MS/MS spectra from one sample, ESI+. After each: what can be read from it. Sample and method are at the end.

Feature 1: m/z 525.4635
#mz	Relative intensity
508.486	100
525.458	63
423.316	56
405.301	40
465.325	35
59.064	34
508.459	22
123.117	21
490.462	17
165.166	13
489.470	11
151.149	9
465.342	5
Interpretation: Fragments with one fitting formula: 151.149 C11H19+, 123.117 C9H15+. Elutes at 301 s.

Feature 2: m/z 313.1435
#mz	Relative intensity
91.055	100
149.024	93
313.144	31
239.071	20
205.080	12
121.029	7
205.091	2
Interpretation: Likely Benzyl butyl phthalate, CCCCOC(=O)c1ccccc1C(=O)OCc1ccccc1 or a close isomer (C19H20O4, [M+H]+). Likely class: Benzene and substituted derivatives. Elutes at 309 s.
Chance of each structure for C19H20O4 [M+H]+: Benzyl butyl phthalate, CCCCOC(=O)c1ccccc1C(=O)OCc1ccccc1 (44%); something else (56%)
Fragment ions: 313.144 C19H21O4+ precursor; 239.071 C15H11O3+; 149.024 C8H5O3+; 121.029 C7H5O2+; 91.055 C7H7+

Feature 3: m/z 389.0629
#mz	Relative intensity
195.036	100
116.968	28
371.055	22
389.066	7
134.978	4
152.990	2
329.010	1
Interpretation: Possibly a dimer of the ion at 195.036. Neutral losses: H2O to 371.055. Elutes at 309 s.

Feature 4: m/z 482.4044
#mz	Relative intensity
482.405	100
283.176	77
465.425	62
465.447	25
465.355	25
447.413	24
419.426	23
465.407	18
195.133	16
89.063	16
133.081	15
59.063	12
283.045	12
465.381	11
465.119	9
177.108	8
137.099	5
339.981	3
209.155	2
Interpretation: The ion is C25H56NO7+. This scan alone may not settle the call. Elutes at 322 s.

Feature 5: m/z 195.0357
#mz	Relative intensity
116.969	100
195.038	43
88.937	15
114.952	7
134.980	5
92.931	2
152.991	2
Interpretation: Reads as inorganic or metal-containing ion. Elutes at 443 s.

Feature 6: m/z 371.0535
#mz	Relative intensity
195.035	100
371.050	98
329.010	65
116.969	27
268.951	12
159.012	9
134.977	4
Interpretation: Reads as metal adduct ion. Elutes at 444 s.

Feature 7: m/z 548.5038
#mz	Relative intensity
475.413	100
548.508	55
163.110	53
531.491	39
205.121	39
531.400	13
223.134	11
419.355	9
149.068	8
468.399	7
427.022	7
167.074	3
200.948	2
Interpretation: The ion is C35H66NO3+. This scan alone may not settle the call. Elutes at 482 s.

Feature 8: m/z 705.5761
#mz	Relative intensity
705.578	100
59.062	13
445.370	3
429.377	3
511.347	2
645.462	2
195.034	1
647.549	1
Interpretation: Tentative composition C42H82KO5+. Another ion of the same compound would help confirm this. Elutes at 486 s.

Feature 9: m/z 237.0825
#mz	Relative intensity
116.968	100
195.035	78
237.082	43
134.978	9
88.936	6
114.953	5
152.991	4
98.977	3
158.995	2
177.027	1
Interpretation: Reads as calcium adduct ion (CaC8H21O3S+). Elutes at 513 s.

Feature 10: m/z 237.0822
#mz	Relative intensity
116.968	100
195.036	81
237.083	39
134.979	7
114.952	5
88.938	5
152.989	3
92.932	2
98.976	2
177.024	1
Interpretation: Reads as calcium adduct ion (CaC8H21O3S+). Elutes at 671 s.

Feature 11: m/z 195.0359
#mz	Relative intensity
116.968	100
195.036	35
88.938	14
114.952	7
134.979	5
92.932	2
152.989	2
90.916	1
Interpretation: Reads as inorganic or metal-containing ion. Elutes at 682 s.

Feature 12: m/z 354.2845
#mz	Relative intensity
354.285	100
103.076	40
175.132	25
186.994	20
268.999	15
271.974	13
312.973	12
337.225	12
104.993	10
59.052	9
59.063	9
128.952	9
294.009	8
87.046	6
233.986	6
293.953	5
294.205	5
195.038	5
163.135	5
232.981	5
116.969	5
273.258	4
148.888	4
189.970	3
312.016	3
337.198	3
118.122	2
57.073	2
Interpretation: Fragments with one fitting formula: 118.122 C6H16NO+, 103.076 C5H11O2+. Elutes at 848 s.

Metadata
Sample origin: Mus musculus
Genotype: db/db diabetic
Health: diabetic
Material: Plasma
Method: positive ion mode
Title: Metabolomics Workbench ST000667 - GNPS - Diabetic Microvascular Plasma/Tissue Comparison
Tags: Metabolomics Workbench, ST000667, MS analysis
